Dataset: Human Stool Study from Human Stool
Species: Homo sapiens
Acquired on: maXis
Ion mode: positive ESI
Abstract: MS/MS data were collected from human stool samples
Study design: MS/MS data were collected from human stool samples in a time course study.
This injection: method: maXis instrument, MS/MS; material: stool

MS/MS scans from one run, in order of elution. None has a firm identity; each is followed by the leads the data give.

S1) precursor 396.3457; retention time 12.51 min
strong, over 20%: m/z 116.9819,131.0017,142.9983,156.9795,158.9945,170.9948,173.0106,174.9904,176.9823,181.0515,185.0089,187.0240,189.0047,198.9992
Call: Ion formula probably C24H46NO3+. Much of the strong signal is not assigned to this ion.

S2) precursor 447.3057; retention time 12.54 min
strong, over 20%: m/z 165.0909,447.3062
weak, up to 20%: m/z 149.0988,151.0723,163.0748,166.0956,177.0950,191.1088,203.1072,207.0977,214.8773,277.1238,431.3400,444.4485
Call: No annotation.

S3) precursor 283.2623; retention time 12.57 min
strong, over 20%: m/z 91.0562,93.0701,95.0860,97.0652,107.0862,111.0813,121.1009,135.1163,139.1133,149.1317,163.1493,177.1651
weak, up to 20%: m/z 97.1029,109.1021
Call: Composition C18H35O2+; not identified further. A better scan would help confirm this. (p = 0.95).
Assigned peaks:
m/z 93.0701 C7H9+
m/z 95.0860 C7H11+
m/z 97.0652 C6H9O+
m/z 97.1029 C7H13+
m/z 107.0862 C8H11+
m/z 109.1021 C8H13+
m/z 111.0813 C7H11O+
m/z 121.1009 C9H13+
m/z 135.1163 C10H15+
m/z 139.1133 C9H15O+
m/z 149.1317 C11H17+

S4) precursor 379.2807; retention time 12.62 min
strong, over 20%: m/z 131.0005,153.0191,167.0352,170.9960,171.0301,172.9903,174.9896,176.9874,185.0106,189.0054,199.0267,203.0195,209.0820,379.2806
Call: Ion formula probably C23H39O4+. A better scan would help confirm this. Much of the strong signal is not assigned to this ion.

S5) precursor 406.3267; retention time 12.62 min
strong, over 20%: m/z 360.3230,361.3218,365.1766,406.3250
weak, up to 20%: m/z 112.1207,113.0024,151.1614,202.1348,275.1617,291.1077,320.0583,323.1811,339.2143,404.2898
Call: Mass differences fit CH2O2 to 360.3230.

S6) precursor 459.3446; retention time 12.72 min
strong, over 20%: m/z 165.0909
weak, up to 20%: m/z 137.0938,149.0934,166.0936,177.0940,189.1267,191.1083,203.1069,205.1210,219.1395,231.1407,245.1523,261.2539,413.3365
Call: Ion formula probably C29H47O4+. (p = 0.80).
Assigned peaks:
m/z 165.0909 C10H13O2+
m/z 189.1267 C13H17O+
m/z 191.1083 C12H15O2+
m/z 203.1069 C13H15O2+
m/z 205.1210 C13H17O2+
m/z 219.1395 C14H19O2+
m/z 231.1407 C15H19O2+
m/z 245.1523 C16H21O2+

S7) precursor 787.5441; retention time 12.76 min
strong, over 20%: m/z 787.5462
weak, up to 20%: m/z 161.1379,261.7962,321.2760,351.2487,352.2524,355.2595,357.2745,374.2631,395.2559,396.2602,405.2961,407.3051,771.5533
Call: Likely formula C48H76O7 ([M+Na]+, ion C48H76NaO7+). This ion alone may not settle the call. (p = 0.71).
Assigned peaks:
m/z 351.2487 C19H36NaO4+
m/z 357.2745 C22H38NaO2+
m/z 407.3051 C21H43O7+

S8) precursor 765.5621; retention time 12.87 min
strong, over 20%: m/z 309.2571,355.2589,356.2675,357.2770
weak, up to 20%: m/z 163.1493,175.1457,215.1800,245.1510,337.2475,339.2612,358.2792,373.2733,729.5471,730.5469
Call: Ion formula probably C48H77O7+. (p = 0.51).
Chance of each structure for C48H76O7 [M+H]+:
CC(CCC(=O)OC1CCC2(C)C(CCC3C2CC(O)C2(C)C(C(C)CCC(=O)O)CCC32)C1)C1CCC2C3CCC4CC(O)CCC4(C)C3CC(=O)C12C, p=28%
none of these, p=72%
Assigned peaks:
m/z 163.1493 C12H19+
m/z 215.1800 C16H23+
m/z 245.1510 C16H21O2+
m/z 309.2571 C23H33+
m/z 357.2770 C24H37O2+
m/z 373.2733 C24H37O3+
m/z 729.5471 C48H73O5+ loss of 2 H2O
